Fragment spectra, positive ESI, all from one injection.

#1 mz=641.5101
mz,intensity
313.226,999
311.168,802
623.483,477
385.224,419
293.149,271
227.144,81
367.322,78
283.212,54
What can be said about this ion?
Composition C41H69O5+; not identified further. This scan alone may not settle the call. Some main peaks are unassigned, so the spectrum may be mixed. RT 3486 s.

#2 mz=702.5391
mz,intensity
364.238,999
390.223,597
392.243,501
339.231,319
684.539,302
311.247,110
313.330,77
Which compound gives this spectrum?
Tentative composition C39H77NO7P+. This scan alone may not settle the call. RT 3486 s.

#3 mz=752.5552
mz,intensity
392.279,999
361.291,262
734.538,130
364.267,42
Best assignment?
Tentative composition C43H79NO7P+. This scan alone may not settle the call. RT 3496 s.
Assigned peaks: m/z 392.279 C23H38NO4+

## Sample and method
Organism or sample type: Mus musculus
Acquired on: LTQ Orbitrap Velos
Time: 4 days
Extract: MPLEx chloroform/methanol, lipid phase
Material: brain cortex
Strain: C57BL/6J
Method: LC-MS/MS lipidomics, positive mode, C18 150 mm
Treatment: wild-type West Nile virus
Title: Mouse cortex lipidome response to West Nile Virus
Keywords: omics, lipidomics, WNV
